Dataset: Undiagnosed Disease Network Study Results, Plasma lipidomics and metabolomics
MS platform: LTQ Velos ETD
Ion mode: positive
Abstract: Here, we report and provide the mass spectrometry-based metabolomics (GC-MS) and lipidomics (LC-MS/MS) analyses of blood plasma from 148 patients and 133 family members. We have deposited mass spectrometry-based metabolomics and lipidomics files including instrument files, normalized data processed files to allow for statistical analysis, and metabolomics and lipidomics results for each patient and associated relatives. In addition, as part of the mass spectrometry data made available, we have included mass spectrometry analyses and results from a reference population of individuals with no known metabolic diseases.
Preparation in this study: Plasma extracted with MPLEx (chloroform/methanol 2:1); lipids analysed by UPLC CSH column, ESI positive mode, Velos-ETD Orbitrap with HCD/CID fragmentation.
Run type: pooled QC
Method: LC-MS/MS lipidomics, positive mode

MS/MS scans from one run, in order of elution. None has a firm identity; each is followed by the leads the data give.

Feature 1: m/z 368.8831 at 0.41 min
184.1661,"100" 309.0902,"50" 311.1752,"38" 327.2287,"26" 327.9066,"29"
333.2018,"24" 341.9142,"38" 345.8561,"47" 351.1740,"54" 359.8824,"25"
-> Likely inorganic or metal-containing ion. This scan alone may not settle the call. Confidence 0.78.

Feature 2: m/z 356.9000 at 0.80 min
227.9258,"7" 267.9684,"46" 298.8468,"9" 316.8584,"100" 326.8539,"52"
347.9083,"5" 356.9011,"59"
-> Likely inorganic or metal-containing ion. Confidence 0.80.

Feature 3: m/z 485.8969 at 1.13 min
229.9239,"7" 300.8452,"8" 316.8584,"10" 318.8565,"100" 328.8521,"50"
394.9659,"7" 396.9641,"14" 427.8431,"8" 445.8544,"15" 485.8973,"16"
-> Likely inorganic or metal-containing ion. Confidence 0.80.

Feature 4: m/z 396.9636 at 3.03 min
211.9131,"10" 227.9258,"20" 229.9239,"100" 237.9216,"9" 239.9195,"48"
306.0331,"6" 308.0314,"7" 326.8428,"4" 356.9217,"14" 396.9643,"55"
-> Likely inorganic or metal-containing ion. Confidence 0.80.

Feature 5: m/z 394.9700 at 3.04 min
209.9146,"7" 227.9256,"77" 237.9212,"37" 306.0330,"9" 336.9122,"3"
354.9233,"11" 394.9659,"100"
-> Likely inorganic or metal-containing ion. Confidence 0.80.

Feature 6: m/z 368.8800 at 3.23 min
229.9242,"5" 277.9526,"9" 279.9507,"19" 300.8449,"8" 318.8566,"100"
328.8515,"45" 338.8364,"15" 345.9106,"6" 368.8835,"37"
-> Likely inorganic or metal-containing ion. Confidence 0.80.

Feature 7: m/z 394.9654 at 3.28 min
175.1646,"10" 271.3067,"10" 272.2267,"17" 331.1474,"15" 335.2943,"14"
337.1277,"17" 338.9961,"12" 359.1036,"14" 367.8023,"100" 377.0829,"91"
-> Likely inorganic or metal-containing ion. This scan alone may not settle the call. Confidence 0.78.

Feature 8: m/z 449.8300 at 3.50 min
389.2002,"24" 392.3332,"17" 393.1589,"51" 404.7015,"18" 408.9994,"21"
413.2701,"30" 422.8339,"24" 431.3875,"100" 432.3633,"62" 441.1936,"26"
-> Likely inorganic or metal-containing ion. This scan alone may not settle the call. Confidence 0.78.
